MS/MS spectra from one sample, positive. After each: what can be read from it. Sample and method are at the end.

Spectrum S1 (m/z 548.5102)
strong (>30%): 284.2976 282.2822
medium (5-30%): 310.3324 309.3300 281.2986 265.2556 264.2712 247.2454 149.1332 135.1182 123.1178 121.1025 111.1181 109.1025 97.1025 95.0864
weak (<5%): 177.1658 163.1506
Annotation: Fragments with one fitting formula: 111.1181 C8H15+, 97.1025 C7H13+. Candidate ion formulas, none certain: C35H66NO3+ 0.40. It comes off at 4059 s.

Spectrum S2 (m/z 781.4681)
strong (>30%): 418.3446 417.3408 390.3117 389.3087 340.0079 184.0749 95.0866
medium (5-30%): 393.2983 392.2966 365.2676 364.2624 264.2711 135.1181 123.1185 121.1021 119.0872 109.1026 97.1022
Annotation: Fragments with one fitting formula: 123.1185 C9H15+, 119.0872 C9H11+, 109.1026 C8H13+, 97.1022 C7H13+. It comes off at 4028 s.

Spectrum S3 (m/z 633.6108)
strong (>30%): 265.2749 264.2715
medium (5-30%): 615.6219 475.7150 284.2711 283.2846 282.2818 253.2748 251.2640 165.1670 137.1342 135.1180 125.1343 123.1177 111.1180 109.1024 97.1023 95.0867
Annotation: Fragments with one fitting formula: 165.1670 C12H21+, 137.1342 C10H17+, 125.1343 C9H17+, 111.1180 C8H15+, 97.1023 C7H13+. It comes off at 4009 s.

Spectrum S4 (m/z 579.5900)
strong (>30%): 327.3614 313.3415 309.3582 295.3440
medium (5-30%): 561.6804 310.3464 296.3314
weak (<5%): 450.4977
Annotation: Ion formula C37H75N2O2+; adduct and structure open. This scan alone may not settle the call. It comes off at 4057 s.

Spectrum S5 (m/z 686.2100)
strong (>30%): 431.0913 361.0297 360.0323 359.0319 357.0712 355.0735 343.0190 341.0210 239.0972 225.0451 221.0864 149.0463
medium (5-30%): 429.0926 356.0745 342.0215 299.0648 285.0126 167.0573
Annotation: Likely siloxane background ion. It comes off at 4027 s.

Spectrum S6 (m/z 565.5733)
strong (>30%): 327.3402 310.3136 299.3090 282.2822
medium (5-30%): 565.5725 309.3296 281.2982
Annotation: [M+H]+ of C36H72N2O2; probably N-[2-(hexadecanoylamino)ethyl]octadecanamide, CCCCCCCCCCCCCCCCCC(=O)NCCNC(=O)CCCCCCCCCCCCCCC or a near isomer. Class: Fatty Acyls. It comes off at 4031 s.
Fragment ions: 281.2982 C18H37N2+; 282.2822 C18H36NO+; 299.3090 C18H39N2O+; 309.3296 C20H41N2+; 310.3136 C20H40NO+; 327.3402 C20H43N2O+; 565.5725 precursor
Structure candidates for C36H72N2O2 [M+H]+, most likely first: N-[2-(hexadecanoylamino)ethyl]octadecanamide, CCCCCCCCCCCCCCCCCC(=O)NCCNC(=O)CCCCCCCCCCCCCCC, p=0.73; none of these, p=0.27

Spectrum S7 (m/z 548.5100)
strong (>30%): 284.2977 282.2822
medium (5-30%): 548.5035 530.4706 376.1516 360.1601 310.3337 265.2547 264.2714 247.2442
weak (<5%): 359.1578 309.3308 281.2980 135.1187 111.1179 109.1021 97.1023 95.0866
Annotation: Candidate ion formulas, none certain: C35H66NO3+ 0.29. It comes off at 3991 s.

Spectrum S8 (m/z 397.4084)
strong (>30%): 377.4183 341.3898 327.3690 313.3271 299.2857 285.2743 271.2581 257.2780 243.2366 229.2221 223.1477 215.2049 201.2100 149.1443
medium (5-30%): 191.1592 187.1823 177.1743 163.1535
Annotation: Ion formula probably C26H53O2+. This scan alone may not settle the call. Much of the strong signal is not assigned to this ion. It comes off at 4049 s.

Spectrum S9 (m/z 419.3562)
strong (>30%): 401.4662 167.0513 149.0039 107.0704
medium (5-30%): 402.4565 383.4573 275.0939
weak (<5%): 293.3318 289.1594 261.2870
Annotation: Ion formula C27H47O3+; adduct and structure open. This scan alone may not settle the call. Much of the strong signal is not assigned to this ion. It comes off at 4086 s.

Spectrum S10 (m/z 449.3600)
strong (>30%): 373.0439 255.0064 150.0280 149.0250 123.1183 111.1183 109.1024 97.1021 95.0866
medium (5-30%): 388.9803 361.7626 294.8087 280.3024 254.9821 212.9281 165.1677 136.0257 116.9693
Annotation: Fragments with one fitting formula: 111.1183 C8H15+, 97.1021 C7H13+. It comes off at 4078 s.

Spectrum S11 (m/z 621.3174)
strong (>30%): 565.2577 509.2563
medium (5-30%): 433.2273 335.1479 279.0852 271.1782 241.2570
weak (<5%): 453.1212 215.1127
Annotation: C33H51O7P2+; most likely C33H50O7P2 as [M+H]+. No structure assigned. Class: Benzene and substituted derivatives. This scan alone may not settle the call. It comes off at 4051 s.
Fragment ions: 241.2570 C16H33O+; 279.0852 C21H11O+; 335.1479 C25H19O+; 565.2577 C29H43O7P2+
Structure candidates for C33H50O7P2 [M+H]+, most likely first: CC(C)(C)c1ccc(OP2OCC3(CO2)COP(=O)(Oc2ccc(C(C)(C)C)cc2C(C)(C)C)OC3)c(C(C)(C)C)c1, p=0.29; CC(C)(C)c1ccc(OP2(=O)OCC3(CO2)COP(=O)(c2ccc(C(C)(C)C)cc2C(C)(C)C)OC3)c(C(C)(C)C)c1 (in silico), p=0.03; none of these, p=0.68

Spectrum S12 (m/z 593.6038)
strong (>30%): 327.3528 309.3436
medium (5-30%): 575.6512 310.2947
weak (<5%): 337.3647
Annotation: Ion formula probably C38H77N2O2+. It comes off at 4058 s.
Fragment ions: 337.3647 C22H45N2+

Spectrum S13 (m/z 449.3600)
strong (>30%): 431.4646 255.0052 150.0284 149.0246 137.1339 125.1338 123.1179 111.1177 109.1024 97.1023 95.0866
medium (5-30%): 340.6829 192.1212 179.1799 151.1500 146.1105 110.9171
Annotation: Fragments with one fitting formula: 151.1500 C11H19+, 125.1338 C9H17+, 111.1177 C8H15+, 97.1023 C7H13+. It comes off at 4012 s.

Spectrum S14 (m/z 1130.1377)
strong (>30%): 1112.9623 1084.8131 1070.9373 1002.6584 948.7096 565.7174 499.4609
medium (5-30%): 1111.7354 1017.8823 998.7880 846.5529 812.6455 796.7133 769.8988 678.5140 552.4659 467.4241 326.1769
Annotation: Ion formula probably C72H145N4O4+. This ion alone may not settle the call. Much of the strong signal is not assigned to this ion. It comes off at 4019 s.

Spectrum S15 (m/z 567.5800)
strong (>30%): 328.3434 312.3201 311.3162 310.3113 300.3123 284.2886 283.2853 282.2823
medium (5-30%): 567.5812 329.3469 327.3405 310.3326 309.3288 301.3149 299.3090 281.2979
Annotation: Ion formula probably C36H73N2O2+. The selected precursor is its M+2 isotope peak. It comes off at 4015 s.

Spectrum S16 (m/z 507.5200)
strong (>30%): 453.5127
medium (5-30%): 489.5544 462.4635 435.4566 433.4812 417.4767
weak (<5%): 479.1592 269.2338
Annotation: Ion formula probably C34H67O2+. This scan alone may not settle the call. It comes off at 4004 s.
Fragment ions: 433.4812 C31H61+; 435.4566 C30H59O+; 453.5127 C31H65O+

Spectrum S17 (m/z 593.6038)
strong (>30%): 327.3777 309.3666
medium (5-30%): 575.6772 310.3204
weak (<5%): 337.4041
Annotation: Ion formula C38H77N2O2+; adduct and structure open. This scan alone may not settle the call. Much of the strong signal is not assigned to this ion. It comes off at 4059 s.

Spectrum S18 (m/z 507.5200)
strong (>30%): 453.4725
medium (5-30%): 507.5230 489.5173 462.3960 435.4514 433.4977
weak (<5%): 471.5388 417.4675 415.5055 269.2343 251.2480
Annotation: Ion formula probably C34H67O2+. This scan alone may not settle the call. It comes off at 4003 s.
Fragment ions: 453.4725 C30H61O2+; 507.5230 precursor

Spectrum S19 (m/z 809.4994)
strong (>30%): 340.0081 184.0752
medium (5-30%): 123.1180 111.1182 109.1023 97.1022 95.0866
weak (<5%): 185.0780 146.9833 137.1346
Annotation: Fragments with one fitting formula: 111.1182 C8H15+, 97.1022 C7H13+. It comes off at 4051 s.

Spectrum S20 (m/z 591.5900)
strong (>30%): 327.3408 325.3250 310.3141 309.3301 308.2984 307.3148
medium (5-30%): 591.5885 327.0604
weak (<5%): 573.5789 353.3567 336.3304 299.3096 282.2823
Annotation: [M+H]+ of C38H74N2O2; a weak lead is N-[2-[[(Z)-octadec-9-enoyl]amino]ethyl]octadecanamide, CCCCCCCCC=CCCCCCCCC(=O)NCCNC(=O)CCCCCCCCCCCCCCCCC or something close to it. It comes off at 4034 s.
Fragment ions: 307.3148 C20H39N2+; 308.2984 C20H38NO+; 309.3301 C20H41N2+; 310.3141 C20H40NO+; 325.3250 C20H41N2O+; 327.3408 C20H43N2O+; 591.5885 precursor
Structure candidates for C38H74N2O2 [M+H]+, most likely first: N-[2-[[(Z)-octadec-9-enoyl]amino]ethyl]octadecanamide, CCCCCCCCC=CCCCCCCCC(=O)NCCNC(=O)CCCCCCCCCCCCCCCCC, p=0.63; none of these, p=0.37

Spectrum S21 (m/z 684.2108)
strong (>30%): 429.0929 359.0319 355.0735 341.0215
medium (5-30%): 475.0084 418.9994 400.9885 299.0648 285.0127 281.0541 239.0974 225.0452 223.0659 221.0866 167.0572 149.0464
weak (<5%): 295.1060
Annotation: Likely siloxane background ion. It comes off at 4021 s.

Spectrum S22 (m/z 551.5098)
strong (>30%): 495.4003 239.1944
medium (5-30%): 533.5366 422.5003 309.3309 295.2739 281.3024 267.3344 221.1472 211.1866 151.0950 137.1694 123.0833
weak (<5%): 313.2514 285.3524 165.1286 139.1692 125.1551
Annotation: Ion formula C35H67O4+; adduct and structure open. This scan alone may not settle the call. It comes off at 4046 s.

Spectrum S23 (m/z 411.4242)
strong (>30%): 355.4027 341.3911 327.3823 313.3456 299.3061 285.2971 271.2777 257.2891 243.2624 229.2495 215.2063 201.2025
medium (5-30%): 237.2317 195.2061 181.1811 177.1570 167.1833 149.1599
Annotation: Ion formula probably C27H55O2+. This scan alone may not settle the call. Much of the strong signal is not assigned to this ion. It comes off at 4110 s.

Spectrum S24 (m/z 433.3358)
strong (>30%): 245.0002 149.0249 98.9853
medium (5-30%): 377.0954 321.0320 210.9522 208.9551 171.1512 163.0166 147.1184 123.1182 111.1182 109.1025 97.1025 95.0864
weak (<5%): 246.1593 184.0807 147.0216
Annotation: Fragments with one fitting formula: 111.1182 C8H15+, 97.1025 C7H13+. It comes off at 4064 s.

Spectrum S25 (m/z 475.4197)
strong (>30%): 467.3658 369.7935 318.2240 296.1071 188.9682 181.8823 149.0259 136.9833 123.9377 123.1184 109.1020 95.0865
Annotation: Ion formula probably C31H55O3+. This scan alone may not settle the call. It comes off at 4076 s.

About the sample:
Sample origin: Mus musculus
MS platform: LTQ Orbitrap Velos
Preparation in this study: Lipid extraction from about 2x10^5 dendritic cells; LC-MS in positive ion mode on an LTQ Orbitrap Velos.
Treatment: untreated
Time: 0 h
Material: dendritic cells
Method: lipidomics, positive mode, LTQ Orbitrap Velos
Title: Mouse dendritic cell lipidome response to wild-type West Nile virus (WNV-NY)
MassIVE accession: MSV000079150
